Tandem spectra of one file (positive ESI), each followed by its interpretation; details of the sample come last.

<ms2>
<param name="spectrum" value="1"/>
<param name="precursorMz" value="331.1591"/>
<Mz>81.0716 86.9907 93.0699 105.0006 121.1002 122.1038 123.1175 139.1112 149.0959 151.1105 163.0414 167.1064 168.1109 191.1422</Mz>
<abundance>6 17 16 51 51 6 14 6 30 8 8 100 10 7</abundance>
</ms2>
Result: Fragments with one fitting formula: 149.0959 C10H13O+, 93.0699 C7H9+. RT = 3.3 min

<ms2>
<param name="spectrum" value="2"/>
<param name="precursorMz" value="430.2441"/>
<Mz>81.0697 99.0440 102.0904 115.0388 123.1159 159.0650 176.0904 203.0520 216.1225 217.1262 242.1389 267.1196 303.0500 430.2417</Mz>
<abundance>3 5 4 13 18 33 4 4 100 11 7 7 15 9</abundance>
<ion>"" "C5H7O2+" "" "C5H7O3+ (*C(=O)CCC(=O)OC)" "C9H15+" "C7H11O4+ (*CCOC(=O)CCC(=O)OC)" "" "" "C10H18NO4+" "" "C12H20NO4+" "" "" "precursor"</ion>
</ms2>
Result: Likely COC(=O)CCC(=O)OCCN1C(C)(C)CC(OC(=O)CCC(=O)OC)CC1(C)C (C21H35NO8, [M+H]+). Confidence 0.77. RT = 3.4 min.
Chance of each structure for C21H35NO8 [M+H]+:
- 0.77 COC(=O)CCC(=O)OCCN1C(C)(C)CC(OC(=O)CCC(=O)OC)CC1(C)C
- 0.23 not listed

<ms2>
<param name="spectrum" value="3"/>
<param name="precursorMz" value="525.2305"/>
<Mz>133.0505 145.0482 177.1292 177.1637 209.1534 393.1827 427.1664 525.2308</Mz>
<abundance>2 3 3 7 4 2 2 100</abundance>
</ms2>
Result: Ion formula C24H38NaO11+; adduct and structure open. This ion alone may not settle the call. RT = 3.4 min

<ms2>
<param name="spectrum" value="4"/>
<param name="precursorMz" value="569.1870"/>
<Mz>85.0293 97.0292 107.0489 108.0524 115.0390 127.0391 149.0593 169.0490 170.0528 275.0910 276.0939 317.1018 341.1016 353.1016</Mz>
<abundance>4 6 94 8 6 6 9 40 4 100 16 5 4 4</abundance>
<ion>"" "" "C7H7O+" "" "C5H7O3+" "C6H7O3+" "C9H9O2+" "C8H9O4+" "" "C15H15O5+" "" "C17H17O6+" "" ""</ion>
</ms2>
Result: Ion C26H33O14+, likely [M+H]+ of C26H32O14; structure open. Confidence 1.00. RT = 3.5 min.
Chance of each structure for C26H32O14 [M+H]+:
- 0.30 O=C(CCc1ccc(O)cc1)c1c(O)cc(O)cc1OC1OC(COC2OCC(O)C(O)C2O)C(O)C(O)C1O
- 0.04 Phloretin xylosyl-galactoside, O=C(CCc1ccc(O)cc1)c1c(O)cc(O)cc1OC1OC(CO)C(O)C(O)C1OC1OC(CO)C(O)C1O
- 0.66 not listed

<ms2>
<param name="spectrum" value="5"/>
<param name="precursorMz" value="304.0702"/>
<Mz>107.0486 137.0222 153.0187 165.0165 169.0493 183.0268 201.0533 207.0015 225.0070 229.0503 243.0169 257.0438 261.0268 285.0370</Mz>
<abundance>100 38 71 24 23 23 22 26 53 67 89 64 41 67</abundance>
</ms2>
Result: Fragments with one fitting formula: 169.0493 C8H9O4+, 107.0486 C7H7O+. RT = 3.5 min

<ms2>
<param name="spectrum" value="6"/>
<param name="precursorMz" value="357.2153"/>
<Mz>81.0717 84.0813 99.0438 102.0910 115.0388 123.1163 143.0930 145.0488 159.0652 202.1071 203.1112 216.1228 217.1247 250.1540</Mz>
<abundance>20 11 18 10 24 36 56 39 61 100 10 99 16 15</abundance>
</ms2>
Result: Probably not a sample metabolite as such: magnesium adduct ion, MgC17H34N2O2Cl+. Confidence 0.51. RT = 3.5 min

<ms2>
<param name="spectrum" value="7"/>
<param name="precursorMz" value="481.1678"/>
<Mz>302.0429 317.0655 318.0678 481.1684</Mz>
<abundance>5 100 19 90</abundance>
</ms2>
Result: Ion formula C21H30NaO11+; adduct and structure open. This scan alone may not settle the call. RT = 3.6 min

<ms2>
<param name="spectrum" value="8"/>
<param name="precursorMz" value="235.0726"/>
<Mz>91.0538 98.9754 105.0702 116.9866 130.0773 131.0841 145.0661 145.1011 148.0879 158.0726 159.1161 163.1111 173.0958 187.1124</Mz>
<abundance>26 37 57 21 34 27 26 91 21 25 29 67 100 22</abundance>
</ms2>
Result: Fragments with one fitting formula: 105.0702 C8H9+, 91.0538 C7H7+. RT = 3.6 min

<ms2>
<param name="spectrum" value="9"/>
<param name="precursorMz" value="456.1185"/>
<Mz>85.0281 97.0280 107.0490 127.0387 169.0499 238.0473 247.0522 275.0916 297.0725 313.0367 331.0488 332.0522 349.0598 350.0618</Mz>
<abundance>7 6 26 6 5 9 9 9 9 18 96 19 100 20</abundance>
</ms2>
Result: Fragments with one fitting formula: 127.0387 C6H7O3+, 107.0490 C7H7O+, 97.0280 C5H5O2+, 85.0281 C4H5O2+. RT = 3.7 min

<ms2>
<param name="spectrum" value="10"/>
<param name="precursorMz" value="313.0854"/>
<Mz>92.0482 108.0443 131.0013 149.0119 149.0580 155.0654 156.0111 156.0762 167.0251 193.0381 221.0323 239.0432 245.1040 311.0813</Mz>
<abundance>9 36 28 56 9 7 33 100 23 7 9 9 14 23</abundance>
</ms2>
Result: Fragments with one fitting formula: 108.0443 C6H6NO+. RT = 3.8 min

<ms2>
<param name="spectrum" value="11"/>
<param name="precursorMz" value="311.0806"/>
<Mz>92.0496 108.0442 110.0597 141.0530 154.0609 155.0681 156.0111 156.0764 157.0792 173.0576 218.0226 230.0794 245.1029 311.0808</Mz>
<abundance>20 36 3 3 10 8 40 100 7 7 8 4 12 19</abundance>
<ion>"C6H6N+ (*c1ccc(N)cc1)" "C6H6NO+" "" "" "C6H8N3O2+ (*Nc1cc(OC)nc(OC)n1)" "" "C6H6NO2S+ (*S(=O)(=O)c1ccc(N)cc1)" "C6H10N3O2+ (*Nc1cc(OC)nc(OC)n1)" "" "" "C6H8N3O4S+ (*S(=O)(=O)Nc1cc(OC)nc(OC)n1)" "" "C12H13N4O2+ loss of H2O2S" "precursor"</ion>
</ms2>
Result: Likely Sulfadimethoxine, COc1cc(NS(=O)(=O)c2ccc(N)cc2)nc(OC)n1 (C12H14N4O4S, [M+H]+). Confidence 0.79. RT = 3.9 min.
Chance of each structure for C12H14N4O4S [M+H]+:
- 0.79 Sulfadimethoxine, COc1cc(NS(=O)(=O)c2ccc(N)cc2)nc(OC)n1
- 0.09 sulphamoprine, COc1cc(OC)nc(NS(=O)(=O)c2ccc(N)cc2)n1
- 0.05 Sulfadoxine, COc1ncnc(NS(=O)(=O)c2ccc(N)cc2)c1OC
- 0.07 not listed

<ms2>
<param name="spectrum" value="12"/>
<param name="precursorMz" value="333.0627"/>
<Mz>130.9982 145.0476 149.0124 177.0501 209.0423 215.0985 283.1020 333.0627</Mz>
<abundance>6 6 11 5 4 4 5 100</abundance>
<ion>"" "" "" "C6H8N3NaO2+•" "C9H6N4NaO+" "" "" "precursor"</ion>
</ms2>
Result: Ion formula probably C12H14N4NaO4S+. Confidence 0.62. RT = 3.9 min.
Chance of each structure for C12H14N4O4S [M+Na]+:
- 0.46 Sulfadoxine, COc1ncnc(NS(=O)(=O)c2ccc(N)cc2)c1OC
- 0.54 not listed

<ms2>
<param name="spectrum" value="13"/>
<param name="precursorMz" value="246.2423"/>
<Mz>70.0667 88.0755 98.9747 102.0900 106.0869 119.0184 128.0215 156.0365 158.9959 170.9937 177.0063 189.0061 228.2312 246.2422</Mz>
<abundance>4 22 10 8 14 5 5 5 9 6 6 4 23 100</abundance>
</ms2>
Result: Ion formula C14H32NO2+; adduct and structure open. This scan alone may not settle the call. RT = 4.5 min

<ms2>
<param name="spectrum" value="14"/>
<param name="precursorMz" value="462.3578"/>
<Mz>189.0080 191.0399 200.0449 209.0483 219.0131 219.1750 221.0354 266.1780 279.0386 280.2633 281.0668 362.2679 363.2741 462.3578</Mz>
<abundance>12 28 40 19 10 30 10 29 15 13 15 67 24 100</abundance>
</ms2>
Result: Ion formula probably C28H48NO4+. This scan alone may not settle the call. RT = 5.4 min

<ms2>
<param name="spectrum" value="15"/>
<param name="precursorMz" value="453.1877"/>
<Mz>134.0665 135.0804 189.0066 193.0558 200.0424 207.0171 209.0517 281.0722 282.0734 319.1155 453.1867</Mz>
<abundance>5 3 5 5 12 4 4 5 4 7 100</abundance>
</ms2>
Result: Ion formula C24H30NaO7+; adduct and structure open. This ion alone may not settle the call. RT = 5.5 min

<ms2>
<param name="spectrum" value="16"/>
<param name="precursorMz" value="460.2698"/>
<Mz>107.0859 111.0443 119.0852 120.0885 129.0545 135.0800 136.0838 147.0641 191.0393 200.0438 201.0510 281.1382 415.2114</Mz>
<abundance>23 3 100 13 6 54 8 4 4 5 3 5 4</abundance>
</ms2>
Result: Fragments with one fitting formula: 135.0800 C9H11O+, 129.0545 C6H9O3+, 119.0852 C9H11+, 107.0859 C8H11+. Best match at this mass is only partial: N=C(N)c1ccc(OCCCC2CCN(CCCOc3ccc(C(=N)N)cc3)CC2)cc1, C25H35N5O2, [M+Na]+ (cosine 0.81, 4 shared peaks). RT = 5.8 min

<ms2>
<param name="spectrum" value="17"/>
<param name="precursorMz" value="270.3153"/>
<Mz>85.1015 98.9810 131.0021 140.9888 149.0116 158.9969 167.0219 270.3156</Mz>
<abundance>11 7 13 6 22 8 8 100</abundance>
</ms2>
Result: Ion formula C18H40N+; adduct and structure open. RT = 7.4 min

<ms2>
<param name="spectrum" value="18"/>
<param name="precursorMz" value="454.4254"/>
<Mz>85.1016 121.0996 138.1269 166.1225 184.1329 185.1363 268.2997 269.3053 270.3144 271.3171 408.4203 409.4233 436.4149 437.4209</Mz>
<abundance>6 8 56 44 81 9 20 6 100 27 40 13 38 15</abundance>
<ion>"C6H13+" "" "C9H16N+" "C10H16NO+" "C10H18NO2+" "" "C18H38N+" "" "C18H40N+" "" "C27H54NO+ loss of CH2O2" "" "C28H54NO2+ loss of H2O" ""</ion>
</ms2>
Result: Tentatively 10-(octadecylamino)-10-oxodecanoic acid, CCCCCCCCCCCCCCCCCCNC(=O)CCCCCCCCC(=O)O or a related isomer (C28H55NO3, [M+H]+). Confidence 0.69. RT = 9.3 min.
Chance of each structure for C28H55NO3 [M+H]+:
- 0.69 10-(octadecylamino)-10-oxodecanoic acid, CCCCCCCCCCCCCCCCCCNC(=O)CCCCCCCCC(=O)O
- 0.31 not listed

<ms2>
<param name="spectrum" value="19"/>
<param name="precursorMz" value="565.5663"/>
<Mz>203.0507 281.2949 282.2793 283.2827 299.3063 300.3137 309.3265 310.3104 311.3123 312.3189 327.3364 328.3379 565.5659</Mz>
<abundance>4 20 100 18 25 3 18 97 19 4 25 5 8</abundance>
<ion>"" "C18H37N2+" "C18H36NO+" "" "" "" "C20H41N2+" "C20H40NO+" "" "" "C20H43N2O+" "" "precursor"</ion>
</ms2>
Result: Likely N-[2-(hexadecanoylamino)ethyl]octadecanamide, CCCCCCCCCCCCCCCCCC(=O)NCCNC(=O)CCCCCCCCCCCCCCC or a close isomer (C36H72N2O2, [M+H]+). Confidence 0.73. RT = 9.9 min.
Chance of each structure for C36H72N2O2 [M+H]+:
- 0.73 N-[2-(hexadecanoylamino)ethyl]octadecanamide, CCCCCCCCCCCCCCCCCC(=O)NCCNC(=O)CCCCCCCCCCCCCCC
- 0.27 not listed

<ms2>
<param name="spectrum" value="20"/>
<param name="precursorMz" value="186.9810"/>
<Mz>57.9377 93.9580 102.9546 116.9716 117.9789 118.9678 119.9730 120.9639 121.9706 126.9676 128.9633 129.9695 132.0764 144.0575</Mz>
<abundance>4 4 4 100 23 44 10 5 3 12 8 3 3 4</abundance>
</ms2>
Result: Reads as inorganic or metal-containing ion. Confidence 0.80. RT = 10.5 min

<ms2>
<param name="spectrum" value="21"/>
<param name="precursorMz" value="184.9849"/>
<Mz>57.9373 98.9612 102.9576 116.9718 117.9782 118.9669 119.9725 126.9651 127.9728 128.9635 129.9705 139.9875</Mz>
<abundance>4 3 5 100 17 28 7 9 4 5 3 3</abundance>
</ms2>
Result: Reads as inorganic or metal-containing ion. Confidence 0.80. RT = 10.5 min

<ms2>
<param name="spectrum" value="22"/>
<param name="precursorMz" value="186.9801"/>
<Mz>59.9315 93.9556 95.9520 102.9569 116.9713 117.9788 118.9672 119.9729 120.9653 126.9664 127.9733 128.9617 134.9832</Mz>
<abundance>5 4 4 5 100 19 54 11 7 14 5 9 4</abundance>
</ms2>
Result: Reads as inorganic or metal-containing ion. Confidence 0.80. RT = 10.9 min

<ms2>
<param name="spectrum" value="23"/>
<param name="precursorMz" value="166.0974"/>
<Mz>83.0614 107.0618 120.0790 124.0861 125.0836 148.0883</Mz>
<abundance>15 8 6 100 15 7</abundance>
<ion>"" "" "" "C6H10N3+ loss of C2H2O" "" ""</ion>
</ms2>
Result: Ion C8H12N3O+, likely [M+H]+ of C8H11N3O; structure open. Confidence 0.88. RT = 10.9 min.
Chance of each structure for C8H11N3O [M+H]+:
- 0.09 N-(2,5-dimethylpyrimidin-4-yl)acetamide, CC(=O)Nc1nc(C)ncc1C (in silico)
- 0.04 CC(=O)Nc1cnc(C)nc1C (in silico)
- 0.04 CC(=O)Nc1nc(C)cnc1C (in silico)
- 0.83 not listed

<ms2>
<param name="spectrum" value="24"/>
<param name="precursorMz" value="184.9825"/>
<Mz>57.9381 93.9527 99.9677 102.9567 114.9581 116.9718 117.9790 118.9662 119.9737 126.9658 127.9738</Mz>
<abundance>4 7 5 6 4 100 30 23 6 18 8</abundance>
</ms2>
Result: Reads as inorganic or metal-containing ion. Confidence 0.80. RT = 11.1 min

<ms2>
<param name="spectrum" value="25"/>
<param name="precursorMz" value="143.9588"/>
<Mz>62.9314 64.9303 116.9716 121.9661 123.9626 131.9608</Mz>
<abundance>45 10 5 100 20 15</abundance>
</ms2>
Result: Reads as inorganic or metal-containing ion. Confidence 0.80. RT = 11.5 min

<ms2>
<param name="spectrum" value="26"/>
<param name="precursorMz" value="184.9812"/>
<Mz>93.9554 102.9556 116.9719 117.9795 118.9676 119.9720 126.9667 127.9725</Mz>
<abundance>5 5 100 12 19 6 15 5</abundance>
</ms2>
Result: Reads as inorganic or metal-containing ion. Confidence 0.80. RT = 11.7 min

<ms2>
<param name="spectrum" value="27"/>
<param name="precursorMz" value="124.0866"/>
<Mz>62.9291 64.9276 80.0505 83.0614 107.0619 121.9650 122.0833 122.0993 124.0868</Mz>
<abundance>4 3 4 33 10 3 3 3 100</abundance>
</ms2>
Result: Ion formula C6H10N3+; adduct and structure open. This scan alone may not settle the call. RT = 12.1 min

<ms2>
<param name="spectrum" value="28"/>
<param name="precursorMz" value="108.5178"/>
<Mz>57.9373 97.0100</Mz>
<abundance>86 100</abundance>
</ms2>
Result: Reads as inorganic or metal-containing ion. This scan alone may not settle the call. Confidence 0.78. RT = 12.2 min

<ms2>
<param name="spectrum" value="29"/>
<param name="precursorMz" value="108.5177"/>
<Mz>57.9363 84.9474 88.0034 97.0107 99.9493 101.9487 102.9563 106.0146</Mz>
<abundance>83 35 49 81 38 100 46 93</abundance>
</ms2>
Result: Reads as inorganic or metal-containing ion. This scan alone may not settle the call. Confidence 0.78. RT = 12.2 min

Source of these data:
Species: Malus domestica
MS platform: maXis
Method: maXis Impact HD, C18, positive
Material: apple cider
Extract: ethanol-water (9:1)
Strain: Fuji
Tags: apple cider
MassIVE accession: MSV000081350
